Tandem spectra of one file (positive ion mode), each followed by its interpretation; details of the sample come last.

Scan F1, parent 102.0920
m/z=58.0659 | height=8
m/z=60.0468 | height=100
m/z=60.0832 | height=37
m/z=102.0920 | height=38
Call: Tentative composition C5H12NO+. Retention time: 135 s.

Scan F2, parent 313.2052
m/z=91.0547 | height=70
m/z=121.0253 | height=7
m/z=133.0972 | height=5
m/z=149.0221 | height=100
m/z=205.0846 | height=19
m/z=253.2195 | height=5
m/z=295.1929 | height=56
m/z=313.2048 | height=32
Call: Neutral losses: H2O to 295.1929. Low-mass fragments fit 91.0547 C7H7+. Retention time: 136 s.

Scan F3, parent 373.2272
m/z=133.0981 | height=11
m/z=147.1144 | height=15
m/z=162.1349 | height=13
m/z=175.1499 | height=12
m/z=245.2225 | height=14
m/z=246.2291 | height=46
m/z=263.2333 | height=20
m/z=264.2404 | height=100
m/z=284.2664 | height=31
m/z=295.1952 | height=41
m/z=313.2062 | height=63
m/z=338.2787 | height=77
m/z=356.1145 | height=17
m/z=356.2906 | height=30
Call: Neutral losses: C2H4O2 to 313.2062. Retention time: 136 s.

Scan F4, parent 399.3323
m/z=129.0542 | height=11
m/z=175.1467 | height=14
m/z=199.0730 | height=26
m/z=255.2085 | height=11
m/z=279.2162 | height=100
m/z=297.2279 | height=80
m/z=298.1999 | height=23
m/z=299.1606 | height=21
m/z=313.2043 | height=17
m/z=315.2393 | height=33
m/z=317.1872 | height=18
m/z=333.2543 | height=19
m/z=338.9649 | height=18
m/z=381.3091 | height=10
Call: No annotation. Retention time: 137 s.

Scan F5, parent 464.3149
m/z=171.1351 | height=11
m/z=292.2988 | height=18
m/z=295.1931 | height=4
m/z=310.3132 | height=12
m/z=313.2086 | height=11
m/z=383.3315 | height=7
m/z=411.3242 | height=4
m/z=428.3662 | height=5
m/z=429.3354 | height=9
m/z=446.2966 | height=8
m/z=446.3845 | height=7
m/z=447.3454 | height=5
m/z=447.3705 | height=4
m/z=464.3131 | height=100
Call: Tentative composition C23H47NO6P+. A better scan would help confirm this. Retention time: 137 s.

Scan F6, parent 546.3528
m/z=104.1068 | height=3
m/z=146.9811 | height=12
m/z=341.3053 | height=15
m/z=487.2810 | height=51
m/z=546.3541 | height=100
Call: Tentatively the lipid LPC 18:0 (C26H54NO7P, [M+Na]+). Retention time: 139 s.
Assigned peaks: 104.1068 C5H14NO+; 146.9811 C2H5NaO4P+; 341.3053 C21H41O3+; 487.2810 C23H45NaO7P+ (C3H9N lost); 546.3541 precursor

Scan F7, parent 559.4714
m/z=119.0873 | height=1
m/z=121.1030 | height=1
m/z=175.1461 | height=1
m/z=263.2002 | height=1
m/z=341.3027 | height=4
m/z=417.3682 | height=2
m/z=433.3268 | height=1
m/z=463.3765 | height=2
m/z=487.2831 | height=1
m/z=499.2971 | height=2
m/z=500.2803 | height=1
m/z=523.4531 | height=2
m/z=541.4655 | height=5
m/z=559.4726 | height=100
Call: Tentative composition C36H63O4+. Retention time: 139 s.

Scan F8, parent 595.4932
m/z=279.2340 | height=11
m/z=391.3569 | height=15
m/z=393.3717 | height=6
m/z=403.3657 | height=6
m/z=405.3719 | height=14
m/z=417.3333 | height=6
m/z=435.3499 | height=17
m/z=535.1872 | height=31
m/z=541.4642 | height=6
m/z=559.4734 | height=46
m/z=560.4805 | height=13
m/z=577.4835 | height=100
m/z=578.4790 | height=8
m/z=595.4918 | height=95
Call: Ion C36H67O6+, likely [M+H]+ of C36H66O6; structure open. Retention time: 139 s.
Assigned peaks: 391.3569 C26H47O2+; 393.3717 C26H49O2+; 405.3719 C27H49O2+; 541.4642 C36H61O3+ (3 H2O lost); 559.4734 C36H63O4+ (2 H2O lost); 560.4805 C36H64O4+•; 577.4835 C36H65O5+ (H2O lost); 595.4918 precursor

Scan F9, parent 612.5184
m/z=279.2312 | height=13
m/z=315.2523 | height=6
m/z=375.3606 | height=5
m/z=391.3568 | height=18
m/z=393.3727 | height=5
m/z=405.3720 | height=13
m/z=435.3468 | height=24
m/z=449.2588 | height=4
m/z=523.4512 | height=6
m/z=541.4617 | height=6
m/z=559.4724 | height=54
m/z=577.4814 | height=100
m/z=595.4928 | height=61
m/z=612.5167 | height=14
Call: Ion C36H70NO6+, likely [M+NH4]+ of C36H66O6; structure open. Retention time: 140 s.
Assigned peaks: 279.2312 C18H31O2+; 315.2523 C18H35O4+; 375.3606 C26H47O+; 391.3568 C26H47O2+; 393.3727 C26H49O2+; 405.3720 C27H49O2+; 523.4512 C36H59O2+ (H11NO4 lost); 541.4617 C36H61O3+ (H9NO3 lost); 559.4724 C36H63O4+ (2 H2O + NH3 lost); 577.4814 C36H65O5+ (H2O + NH3 lost); 595.4928 C36H67O6+ (NH3 lost); 612.5167 precursor

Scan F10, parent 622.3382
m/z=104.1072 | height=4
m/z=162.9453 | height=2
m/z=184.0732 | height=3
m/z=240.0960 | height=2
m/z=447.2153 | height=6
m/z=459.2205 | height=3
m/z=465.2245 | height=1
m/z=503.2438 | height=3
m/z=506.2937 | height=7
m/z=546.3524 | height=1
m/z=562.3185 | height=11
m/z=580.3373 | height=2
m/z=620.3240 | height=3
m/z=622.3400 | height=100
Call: Neutral losses: C2H4O2 to 562.3185. Low-mass fragments fit 104.1072 C5H14NO+. Retention time: 140 s.

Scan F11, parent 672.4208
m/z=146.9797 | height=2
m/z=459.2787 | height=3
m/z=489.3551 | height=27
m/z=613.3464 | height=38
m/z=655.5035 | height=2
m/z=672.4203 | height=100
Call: Tentative composition C33H64NNaO9P+. Retention time: 140 s.
Assigned peaks: 613.3464 C30H55NaO9P+ (C3H9N lost); 672.4203 precursor

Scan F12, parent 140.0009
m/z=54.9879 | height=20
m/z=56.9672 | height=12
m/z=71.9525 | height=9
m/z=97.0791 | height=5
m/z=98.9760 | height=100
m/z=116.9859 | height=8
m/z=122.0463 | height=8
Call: Likely inorganic or metal-containing ion. Retention time: 141 s.

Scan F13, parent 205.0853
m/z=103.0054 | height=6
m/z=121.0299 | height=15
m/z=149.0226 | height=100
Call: Likely Monobutyl phthalate, CCCCOC(=O)c1ccccc1C(=O)O or a close isomer (C12H14O4, [M+H-H2O]+). Class: Benzene and substituted derivatives. Retention time: 141 s.
Assigned peaks: 149.0226 C8H5O3+ (C4H8 lost)
Structure candidates for C12H14O4 [M+H-H2O]+, most likely first: Monobutyl phthalate, CCCCOC(=O)c1ccccc1C(=O)O 38%; something else 62%

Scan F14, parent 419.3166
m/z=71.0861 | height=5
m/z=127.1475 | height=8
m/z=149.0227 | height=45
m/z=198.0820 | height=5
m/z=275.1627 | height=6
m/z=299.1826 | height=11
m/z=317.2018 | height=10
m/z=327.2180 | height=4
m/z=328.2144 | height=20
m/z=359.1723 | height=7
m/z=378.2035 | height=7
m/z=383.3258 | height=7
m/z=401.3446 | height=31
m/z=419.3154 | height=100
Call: Composition C26H43O4+; not identified further. Retention time: 141 s.

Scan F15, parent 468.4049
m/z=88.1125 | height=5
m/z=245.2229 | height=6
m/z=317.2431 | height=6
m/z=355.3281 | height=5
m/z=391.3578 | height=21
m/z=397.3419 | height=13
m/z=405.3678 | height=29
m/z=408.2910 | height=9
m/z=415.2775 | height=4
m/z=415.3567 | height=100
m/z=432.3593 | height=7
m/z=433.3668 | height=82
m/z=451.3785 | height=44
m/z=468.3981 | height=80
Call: Ranked ion formulas (unconfirmed): C28H54NO4+ 0.89. If C28H54NO4+: assigned ions: 451.3785 C28H51O4+, 433.3668 C28H49O3+, 415.3567 C28H47O2+, 391.3578 C26H47O2+. Neutral losses: NH3 to 451.3785, H2O + NH3 to 433.3668. Retention time: 142 s.

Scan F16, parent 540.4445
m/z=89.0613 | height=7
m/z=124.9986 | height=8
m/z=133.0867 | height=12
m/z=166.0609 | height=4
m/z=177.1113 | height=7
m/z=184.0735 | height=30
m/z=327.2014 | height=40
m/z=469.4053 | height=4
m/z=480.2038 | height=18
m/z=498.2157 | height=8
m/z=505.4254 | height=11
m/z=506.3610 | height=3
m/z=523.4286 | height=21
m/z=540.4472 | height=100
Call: Low-mass fragments fit 133.0867 C6H13O3+. Retention time: 145 s.

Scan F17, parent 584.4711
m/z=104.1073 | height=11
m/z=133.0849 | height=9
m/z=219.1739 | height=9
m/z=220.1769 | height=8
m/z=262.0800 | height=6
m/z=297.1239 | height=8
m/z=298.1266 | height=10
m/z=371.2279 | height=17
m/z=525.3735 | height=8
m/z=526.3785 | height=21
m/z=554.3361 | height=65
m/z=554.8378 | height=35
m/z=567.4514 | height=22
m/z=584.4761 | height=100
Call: Ion C30H66NO9+, likely [M+NH4]+ of C30H62O9; structure open. Retention time: 145 s.

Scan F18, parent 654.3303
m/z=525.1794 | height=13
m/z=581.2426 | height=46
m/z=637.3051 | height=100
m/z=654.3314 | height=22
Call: Tentatively CC(C)(C)c1ccc(OP2(=O)OCC3(CO2)COP(=O)(Oc2ccc(C(C)(C)C)cc2C(C)(C)C)OC3)c(C(C)(C)C)c1 (C33H50O8P2, [M+NH4]+). Retention time: 151 s.
Assigned peaks: 525.1794 C25H35O8P2+; 581.2426 C29H43O8P2+ (C4H11N lost); 637.3051 C33H51O8P2+ (NH3 lost); 654.3314 precursor
Structure candidates for C33H50O8P2 [M+NH4]+, most likely first: CC(C)(C)c1ccc(OP2(=O)OCC3(CO2)COP(=O)(Oc2ccc(C(C)(C)C)cc2C(C)(C)C)OC3)c(C(C)(C)C)c1 63%; something else 37%

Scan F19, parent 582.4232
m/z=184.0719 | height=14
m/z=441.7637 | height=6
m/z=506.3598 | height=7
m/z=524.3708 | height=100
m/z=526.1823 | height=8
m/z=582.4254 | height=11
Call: Unassigned. Retention time: 151 s.

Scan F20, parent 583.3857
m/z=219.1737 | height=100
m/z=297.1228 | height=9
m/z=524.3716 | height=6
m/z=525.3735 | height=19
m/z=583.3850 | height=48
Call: Tentative composition C33H51N4O5+. Retention time: 152 s.
Assigned peaks: 219.1737 C15H23O+; 297.1228 C17H17N2O3+; 583.3850 precursor
Structure candidates for C33H47N3O5 [M+NH4]+, most likely first: CC(C)(C)c1cc(Cn2c(=O)[nH]c(=O)n(Cc3cc(C(C)(C)C)c(O)c(C(C)(C)C)c3)c2=O)cc(C(C)(C)C)c1O 46%; something else 54%

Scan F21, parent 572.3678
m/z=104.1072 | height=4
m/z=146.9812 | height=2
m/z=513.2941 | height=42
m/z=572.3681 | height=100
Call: Ion C28H56NNaO7P+, likely [M+Na]+ of C28H56NO7P; structure open. Class: Glycerophospholipids. Retention time: 157 s.
Assigned peaks: 104.1072 C5H14NO+; 146.9812 C2H5NaO4P+; 513.2941 C25H47NaO7P+ (C3H9N lost); 572.3681 precursor

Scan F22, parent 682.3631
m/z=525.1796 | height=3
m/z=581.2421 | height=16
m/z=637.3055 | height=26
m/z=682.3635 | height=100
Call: Ranked ion formulas (unconfirmed): C31H56NO15+ 0.49. Neutral losses: C2H7N to 637.3055. Retention time: 157 s.

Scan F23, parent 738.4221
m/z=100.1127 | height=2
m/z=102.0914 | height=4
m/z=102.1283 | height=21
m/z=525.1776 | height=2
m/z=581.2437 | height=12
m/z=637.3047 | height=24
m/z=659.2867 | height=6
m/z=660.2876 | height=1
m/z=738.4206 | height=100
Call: Low-mass fragments fit 102.1283 C6H16N+, 102.0914 C5H12NO+, 100.1127 C6H14N+. Retention time: 160 s.

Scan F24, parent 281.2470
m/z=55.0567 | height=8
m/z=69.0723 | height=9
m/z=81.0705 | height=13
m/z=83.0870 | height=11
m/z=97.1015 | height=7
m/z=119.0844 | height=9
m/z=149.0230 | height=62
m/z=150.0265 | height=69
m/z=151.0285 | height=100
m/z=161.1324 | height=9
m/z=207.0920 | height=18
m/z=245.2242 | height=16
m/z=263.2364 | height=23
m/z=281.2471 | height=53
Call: Tentative composition C18H33O2+. A better scan would help confirm this. Much of the strong signal is not assigned to this ion. Retention time: 170 s.

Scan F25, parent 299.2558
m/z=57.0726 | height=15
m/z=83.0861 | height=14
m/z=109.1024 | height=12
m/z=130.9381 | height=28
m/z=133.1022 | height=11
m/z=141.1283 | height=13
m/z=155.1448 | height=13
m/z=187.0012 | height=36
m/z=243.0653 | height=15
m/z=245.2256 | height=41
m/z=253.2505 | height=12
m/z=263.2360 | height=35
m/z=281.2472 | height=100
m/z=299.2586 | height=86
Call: Neutral losses: CH2O2 to 253.2505. Low-mass fragments fit 83.0861 C6H11+. Retention time: 170 s.

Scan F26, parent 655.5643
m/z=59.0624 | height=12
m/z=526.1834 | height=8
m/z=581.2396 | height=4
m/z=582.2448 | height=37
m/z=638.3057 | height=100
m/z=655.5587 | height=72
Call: Tentative composition C38H75N2O6+. This ion alone may not settle the call. Much of the strong signal is not assigned to this ion. Retention time: 174 s.

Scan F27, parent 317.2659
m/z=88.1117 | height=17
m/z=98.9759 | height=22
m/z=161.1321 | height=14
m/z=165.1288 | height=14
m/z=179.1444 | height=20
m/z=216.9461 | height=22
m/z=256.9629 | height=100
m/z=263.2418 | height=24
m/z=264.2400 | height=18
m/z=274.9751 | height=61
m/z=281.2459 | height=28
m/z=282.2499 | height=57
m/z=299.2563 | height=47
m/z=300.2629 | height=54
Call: Low-mass fragments fit 88.1117 C5H14N+. Retention time: 174 s.

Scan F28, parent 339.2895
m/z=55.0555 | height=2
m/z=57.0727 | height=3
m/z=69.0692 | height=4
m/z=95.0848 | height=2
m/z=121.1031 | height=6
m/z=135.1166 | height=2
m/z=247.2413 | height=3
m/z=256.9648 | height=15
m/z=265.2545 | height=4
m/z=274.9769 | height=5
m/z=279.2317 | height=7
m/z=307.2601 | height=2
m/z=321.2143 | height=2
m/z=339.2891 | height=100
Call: Composition C21H39O3+; not identified further. Possibly formed in the source. Retention time: 177 s.

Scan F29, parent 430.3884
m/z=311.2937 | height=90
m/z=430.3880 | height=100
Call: Ranked ion formulas (unconfirmed): C25H52NO4+ 0.66. Retention time: 178 s.

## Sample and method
Source: Homo sapiens
Preparation in this study: Serum lipid extraction.
Clinical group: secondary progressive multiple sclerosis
Material: serum
Method: LC-QTOF positive mode
Project: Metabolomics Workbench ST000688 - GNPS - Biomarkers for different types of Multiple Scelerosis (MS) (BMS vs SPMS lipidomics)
